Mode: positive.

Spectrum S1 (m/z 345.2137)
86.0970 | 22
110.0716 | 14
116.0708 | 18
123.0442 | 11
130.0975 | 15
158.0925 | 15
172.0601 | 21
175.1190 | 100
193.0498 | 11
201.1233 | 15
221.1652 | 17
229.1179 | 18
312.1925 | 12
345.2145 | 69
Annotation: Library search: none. Candidate ion formulas, none certain: C15H29N4O5+, score 0.10. Fragments with one fitting formula: 158.0925 C6H12N3O2+, 130.0975 C5H12N3O+, 123.0442 C7H7O2+, 116.0708 C5H10NO2+, 86.0970 C5H12N+. RT = 1.4 min

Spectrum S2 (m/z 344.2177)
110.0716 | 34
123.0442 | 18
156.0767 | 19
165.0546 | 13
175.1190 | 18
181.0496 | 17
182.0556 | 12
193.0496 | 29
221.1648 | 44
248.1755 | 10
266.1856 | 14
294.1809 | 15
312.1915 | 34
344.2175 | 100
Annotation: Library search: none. Candidate ion formulas, none certain: C16H30N3O5+, score 0.75. The first would be C16H29N3O5 as [M+H]+. If C16H30N3O5+: peaks explained: 312.1915 C15H26N3O4+, 294.1809 C15H24N3O3+, 266.1856 C14H24N3O2+, 248.1755 C14H22N3O+, 221.1648 C13H21N2O+, 182.0556 C7H8N3O3+, 181.0496 C9H9O4+, 165.0546 C9H9O3+, 156.0767 C6H10N3O2+, 123.0442 C7H7O2+, 110.0716 C5H8N3+. Losses from the precursor: CH4O to 312.1915. RT = 1.6 min

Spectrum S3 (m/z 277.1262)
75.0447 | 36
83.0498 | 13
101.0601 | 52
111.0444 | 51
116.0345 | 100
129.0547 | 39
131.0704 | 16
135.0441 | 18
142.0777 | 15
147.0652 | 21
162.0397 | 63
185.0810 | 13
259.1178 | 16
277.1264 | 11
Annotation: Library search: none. No formula scored well. Fragments with one fitting formula: 116.0345 C4H6NO3+, 111.0444 C6H7O2+, 101.0601 C5H9O2+, 83.0498 C5H7O+, 75.0447 C3H7O2+. RT = 1.6 min

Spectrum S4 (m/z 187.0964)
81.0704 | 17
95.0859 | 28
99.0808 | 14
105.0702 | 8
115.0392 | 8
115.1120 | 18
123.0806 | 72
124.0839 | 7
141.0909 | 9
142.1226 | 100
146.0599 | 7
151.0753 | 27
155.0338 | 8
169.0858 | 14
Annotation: Ion C9H15O4+, likely [M+H]+ of C9H14O4; structure open. (p = 0.88). RT = 1.6 min.
Peak formulas, by exact mass: m/z 169.0858 C9H13O3+ (loss of H2O); m/z 151.0753 C9H11O2+ (loss of 2 H2O); m/z 141.0909 C8H13O2+ (loss of CH2O2); m/z 115.1120 C7H15O+ (loss of C2O3); m/z 115.0392 C5H7O3+ (loss of C4H8O); m/z 105.0702 C8H9+ (loss of CH6O4); m/z 99.0808 C6H11O+ (loss of C3H4O3); m/z 95.0859 C7H11+ (loss of C2H4O4); m/z 81.0704 C6H9+

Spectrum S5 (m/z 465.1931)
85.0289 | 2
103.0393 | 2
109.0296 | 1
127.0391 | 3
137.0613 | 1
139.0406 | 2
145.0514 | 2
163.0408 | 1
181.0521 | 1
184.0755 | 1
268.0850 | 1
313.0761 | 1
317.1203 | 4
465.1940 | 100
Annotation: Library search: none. No formula scored well. Fragments with one fitting formula: 127.0391 C6H7O3+, 103.0393 C4H7O3+, 85.0289 C4H5O2+. RT = 1.7 min

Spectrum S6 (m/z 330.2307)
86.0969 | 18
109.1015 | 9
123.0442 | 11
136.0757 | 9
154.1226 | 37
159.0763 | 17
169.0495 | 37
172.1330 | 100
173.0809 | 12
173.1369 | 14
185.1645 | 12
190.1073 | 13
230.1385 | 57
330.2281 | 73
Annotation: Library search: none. No formula scored well. Fragments with one fitting formula: 123.0442 C7H7O2+, 109.1015 C8H13+, 86.0969 C5H12N+. RT = 2.0 min

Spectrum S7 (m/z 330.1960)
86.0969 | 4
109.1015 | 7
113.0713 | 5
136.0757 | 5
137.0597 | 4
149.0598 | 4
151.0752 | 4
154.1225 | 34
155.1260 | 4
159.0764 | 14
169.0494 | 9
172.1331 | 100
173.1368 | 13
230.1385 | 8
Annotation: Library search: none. No formula scored well. Fragments with one fitting formula: 113.0713 C5H9N2O+, 109.1015 C8H13+. RT = 2.1 min

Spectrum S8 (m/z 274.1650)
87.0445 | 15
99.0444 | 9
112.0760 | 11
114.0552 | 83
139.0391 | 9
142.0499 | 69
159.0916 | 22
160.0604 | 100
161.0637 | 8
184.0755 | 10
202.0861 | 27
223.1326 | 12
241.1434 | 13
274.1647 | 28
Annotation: Ion C13H24NO5+, likely [M+H]+ of C13H23NO5; structure open. Likely class: Carboxylic acids and derivatives. (p = 0.80). RT = 2.1 min.
Peak formulas, by exact mass: m/z 274.1647 precursor; m/z 160.0604 C6H10NO4+; m/z 142.0499 C6H8NO3+; m/z 139.0391 C7H7O3+; m/z 114.0552 C5H8NO2+; m/z 112.0760 C6H10NO+; m/z 99.0444 C5H7O2+; m/z 87.0445 C4H7O2+

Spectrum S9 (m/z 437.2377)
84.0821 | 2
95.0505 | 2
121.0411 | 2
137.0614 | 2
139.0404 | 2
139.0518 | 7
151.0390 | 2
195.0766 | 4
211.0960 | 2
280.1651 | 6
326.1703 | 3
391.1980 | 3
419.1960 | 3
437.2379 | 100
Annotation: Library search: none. No formula scored well. Losses from the precursor: C2H6O to 391.1980. RT = 2.2 min

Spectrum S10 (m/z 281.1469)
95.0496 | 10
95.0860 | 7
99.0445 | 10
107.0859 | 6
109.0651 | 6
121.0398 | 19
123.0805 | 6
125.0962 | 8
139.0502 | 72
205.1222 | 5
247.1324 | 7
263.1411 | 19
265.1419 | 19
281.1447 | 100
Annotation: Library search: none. No formula scored well. Fragments with one fitting formula: 109.0651 C7H9O+, 107.0859 C8H11+, 99.0445 C5H7O2+, 95.0860 C7H11+, 95.0496 C6H7O+. RT = 2.3 min

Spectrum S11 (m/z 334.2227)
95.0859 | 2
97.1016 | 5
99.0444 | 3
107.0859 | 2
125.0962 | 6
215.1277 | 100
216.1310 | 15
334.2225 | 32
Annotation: Best ion formula, uncertain: C16H32NO6+. The call may need more than this one scan. (p = 0.64). RT = 2.3 min.
Peak formulas, by exact mass: m/z 334.2225 precursor; m/z 215.1277 C11H19O4+; m/z 97.1016 C7H13+

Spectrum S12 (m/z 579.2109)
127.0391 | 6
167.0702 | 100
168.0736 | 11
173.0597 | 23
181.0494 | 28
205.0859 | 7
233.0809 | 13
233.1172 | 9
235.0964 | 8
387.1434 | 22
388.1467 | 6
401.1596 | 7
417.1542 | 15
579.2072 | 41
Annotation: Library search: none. No formula scored well. Fragments with one fitting formula: 127.0391 C6H7O3+. RT = 2.3 min

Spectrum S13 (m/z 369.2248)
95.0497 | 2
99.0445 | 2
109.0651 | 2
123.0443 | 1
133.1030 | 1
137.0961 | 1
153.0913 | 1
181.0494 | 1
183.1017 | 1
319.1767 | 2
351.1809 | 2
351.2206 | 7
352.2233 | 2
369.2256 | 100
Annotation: Best ion formula, uncertain: C20H33O6+. May be an in-source fragment. (p = 0.84). RT = 2.4 min.
Peak formulas, by exact mass: m/z 369.2256 precursor; m/z 183.1017 C10H15O3+; m/z 181.0494 C9H9O4+; m/z 153.0913 C9H13O2+; m/z 137.0961 C9H13O+; m/z 123.0443 C7H7O2+; m/z 109.0651 C7H9O+; m/z 99.0445 C5H7O2+; m/z 95.0497 C6H7O+

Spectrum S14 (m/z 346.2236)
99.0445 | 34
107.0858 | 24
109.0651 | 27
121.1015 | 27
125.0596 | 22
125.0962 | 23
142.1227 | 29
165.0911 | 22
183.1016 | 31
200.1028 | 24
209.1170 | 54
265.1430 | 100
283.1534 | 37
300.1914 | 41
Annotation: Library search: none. No formula scored well. Fragments with one fitting formula: 121.1015 C9H13+, 109.0651 C7H9O+, 107.0858 C8H11+, 99.0445 C5H7O2+. RT = 2.5 min

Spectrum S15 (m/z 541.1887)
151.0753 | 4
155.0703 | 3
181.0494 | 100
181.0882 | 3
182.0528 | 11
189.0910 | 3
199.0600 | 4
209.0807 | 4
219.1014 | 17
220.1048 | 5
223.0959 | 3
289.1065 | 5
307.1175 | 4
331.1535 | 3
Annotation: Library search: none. Candidate ion formulas, none certain: C20H33N2O15+, score 0.15. RT = 2.5 min

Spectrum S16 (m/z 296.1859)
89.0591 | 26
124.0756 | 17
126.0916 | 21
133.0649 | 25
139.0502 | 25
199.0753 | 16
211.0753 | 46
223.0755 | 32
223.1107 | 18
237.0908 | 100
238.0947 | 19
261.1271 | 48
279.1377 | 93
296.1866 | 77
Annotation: Ion formula C16H26NO4+; adduct and structure open. This scan alone may not settle the call. Some main peaks are unassigned, so the spectrum may be mixed. RT = 2.5 min

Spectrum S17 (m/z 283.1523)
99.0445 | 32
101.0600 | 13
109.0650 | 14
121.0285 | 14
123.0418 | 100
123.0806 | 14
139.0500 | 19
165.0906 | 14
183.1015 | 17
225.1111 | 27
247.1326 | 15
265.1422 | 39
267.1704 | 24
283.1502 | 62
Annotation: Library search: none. No formula scored well. Losses from the precursor: H2O to 265.1422, 2 H2O to 247.1326. Fragments with one fitting formula: 109.0650 C7H9O+, 101.0600 C5H9O2+, 99.0445 C5H7O2+. RT = 2.5 min

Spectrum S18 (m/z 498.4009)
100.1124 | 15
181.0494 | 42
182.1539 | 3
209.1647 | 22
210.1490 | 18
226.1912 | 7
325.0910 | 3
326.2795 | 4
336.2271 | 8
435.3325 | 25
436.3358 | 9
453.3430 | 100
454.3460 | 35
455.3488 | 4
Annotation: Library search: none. No formula scored well. Losses from the precursor: C2H7N to 453.3430. Fragments with one fitting formula: 100.1124 C6H14N+. RT = 2.5 min

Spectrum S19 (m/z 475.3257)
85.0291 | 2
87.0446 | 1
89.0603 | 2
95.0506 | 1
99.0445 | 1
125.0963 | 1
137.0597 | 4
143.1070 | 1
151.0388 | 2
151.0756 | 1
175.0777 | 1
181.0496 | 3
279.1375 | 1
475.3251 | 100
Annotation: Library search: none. No formula scored well. Fragments with one fitting formula: 143.1070 C8H15O2+, 99.0445 C5H7O2+, 89.0603 C4H9O2+, 87.0446 C4H7O2+, 85.0291 C4H5O2+. RT = 2.6 min

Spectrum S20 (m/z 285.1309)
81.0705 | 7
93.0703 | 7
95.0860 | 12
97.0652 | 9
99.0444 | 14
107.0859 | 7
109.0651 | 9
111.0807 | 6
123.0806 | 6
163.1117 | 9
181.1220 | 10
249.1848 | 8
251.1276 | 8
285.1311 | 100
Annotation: Best ion formula, uncertain: C12H22NaO6+. This ion alone may not settle the call. (p = 0.64). RT = 2.6 min.
Peak formulas, by exact mass: m/z 285.1311 precursor; m/z 181.1220 C11H17O2+; m/z 163.1117 C11H15O+; m/z 111.0807 C7H11O+; m/z 109.0651 C7H9O+; m/z 107.0859 C8H11+; m/z 99.0444 C5H7O2+; m/z 97.0652 C6H9O+; m/z 95.0860 C7H11+; m/z 93.0703 C7H9+; m/z 81.0705 C6H9+

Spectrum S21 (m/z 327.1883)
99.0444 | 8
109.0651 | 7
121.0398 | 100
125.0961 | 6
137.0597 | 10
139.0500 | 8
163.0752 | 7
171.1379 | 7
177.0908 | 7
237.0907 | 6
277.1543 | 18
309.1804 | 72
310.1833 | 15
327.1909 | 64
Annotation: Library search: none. No formula scored well. Fragments with one fitting formula: 109.0651 C7H9O+, 99.0444 C5H7O2+. RT = 2.7 min

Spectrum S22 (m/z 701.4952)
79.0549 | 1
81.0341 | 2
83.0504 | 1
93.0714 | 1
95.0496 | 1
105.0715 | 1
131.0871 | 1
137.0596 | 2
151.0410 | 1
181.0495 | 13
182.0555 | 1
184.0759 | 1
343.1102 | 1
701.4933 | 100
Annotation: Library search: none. No formula scored well. Fragments with one fitting formula: 95.0496 C6H7O+, 81.0341 C5H5O+, 79.0549 C6H7+. RT = 2.9 min

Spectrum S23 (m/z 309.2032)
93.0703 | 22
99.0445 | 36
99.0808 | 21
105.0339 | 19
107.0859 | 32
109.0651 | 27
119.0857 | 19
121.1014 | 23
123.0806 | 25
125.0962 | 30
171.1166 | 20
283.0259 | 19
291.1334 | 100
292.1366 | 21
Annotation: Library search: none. No formula scored well. Fragments with one fitting formula: 109.0651 C7H9O+, 107.0859 C8H11+, 99.0808 C6H11O+, 99.0445 C5H7O2+, 93.0703 C7H9+. RT = 3.0 min

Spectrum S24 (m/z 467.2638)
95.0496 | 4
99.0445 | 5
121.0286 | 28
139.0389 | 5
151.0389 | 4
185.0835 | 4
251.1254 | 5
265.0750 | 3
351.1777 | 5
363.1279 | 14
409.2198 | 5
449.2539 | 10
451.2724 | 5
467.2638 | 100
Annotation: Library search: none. No formula scored well. Losses from the precursor: H2O to 449.2539. Fragments with one fitting formula: 99.0445 C5H7O2+, 95.0496 C6H7O+. RT = 3.0 min

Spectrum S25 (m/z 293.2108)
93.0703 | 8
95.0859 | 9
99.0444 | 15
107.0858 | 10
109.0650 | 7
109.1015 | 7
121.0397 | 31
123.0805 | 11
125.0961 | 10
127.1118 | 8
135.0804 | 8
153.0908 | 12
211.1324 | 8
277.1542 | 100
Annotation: Ion formula C18H29O3+; adduct and structure open. This scan alone may not settle the call. Some main peaks are unassigned, so the spectrum may be mixed. RT = 3.0 min

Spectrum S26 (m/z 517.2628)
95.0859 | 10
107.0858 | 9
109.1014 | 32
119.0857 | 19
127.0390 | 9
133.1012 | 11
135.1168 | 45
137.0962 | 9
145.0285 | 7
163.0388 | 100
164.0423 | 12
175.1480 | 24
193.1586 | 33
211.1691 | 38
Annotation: Tentatively CC1=CC(=O)CC(C)(C)C1CCC(C)OC1OC(CO)C(O)C(OC(=O)CC(C)(O)CC(=O)O)C1O or a related isomer (C25H40O11, [M+H]+). (p = 0.50). RT = 3.1 min.
Peak formulas, by exact mass: m/z 211.1691 C13H23O2+; m/z 193.1586 C13H21O+; m/z 175.1480 C13H19+; m/z 163.0388 C9H7O3+; m/z 145.0285 C9H5O2+; m/z 137.0962 C9H13O+; m/z 135.1168 C10H15+; m/z 133.1012 C10H13+; m/z 127.0390 C6H7O3+; m/z 119.0857 C9H11+; m/z 109.1014 C8H13+; m/z 107.0858 C8H11+; m/z 95.0859 C7H11+

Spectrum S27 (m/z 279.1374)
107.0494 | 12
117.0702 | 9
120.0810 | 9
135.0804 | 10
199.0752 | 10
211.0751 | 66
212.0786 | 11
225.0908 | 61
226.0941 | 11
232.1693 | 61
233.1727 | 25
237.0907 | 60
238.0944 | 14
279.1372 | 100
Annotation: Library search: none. No formula scored well. Losses from the precursor: C3H6 to 237.0907, C5H8 to 211.0751. Fragments with one fitting formula: 120.0810 C8H10N+, 117.0702 C9H9+, 107.0494 C7H7O+. RT = 3.1 min

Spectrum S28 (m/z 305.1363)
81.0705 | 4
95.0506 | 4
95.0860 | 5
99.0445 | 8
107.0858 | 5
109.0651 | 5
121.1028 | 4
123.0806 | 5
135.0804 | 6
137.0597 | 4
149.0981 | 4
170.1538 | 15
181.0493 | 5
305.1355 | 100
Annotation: Ion C15H22NaO5+, likely [M+Na]+ of C15H22O5; structure open. This ion alone may not settle the call. (p = 0.86). RT = 3.1 min.
Peak formulas, by exact mass: m/z 305.1355 precursor; m/z 181.0493 C9H9O4+; m/z 137.0597 C8H9O2+; m/z 135.0804 C9H11O+; m/z 109.0651 C7H9O+; m/z 107.0858 C8H11+; m/z 99.0445 C5H7O2+; m/z 95.0860 C7H11+; m/z 81.0705 C6H9+

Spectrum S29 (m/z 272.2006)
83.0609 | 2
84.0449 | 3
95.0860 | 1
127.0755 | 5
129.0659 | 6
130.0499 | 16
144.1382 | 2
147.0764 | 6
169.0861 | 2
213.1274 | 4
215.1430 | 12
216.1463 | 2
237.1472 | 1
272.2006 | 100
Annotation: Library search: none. No formula scored well. Losses from the precursor: C3H9N to 213.1274. Fragments with one fitting formula: 95.0860 C7H11+, 84.0449 C4H6NO+. RT = 3.2 min

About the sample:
Source: Homo sapiens
Mass spectrometer: Q Exactive
Run details: material: skin swab
Dataset: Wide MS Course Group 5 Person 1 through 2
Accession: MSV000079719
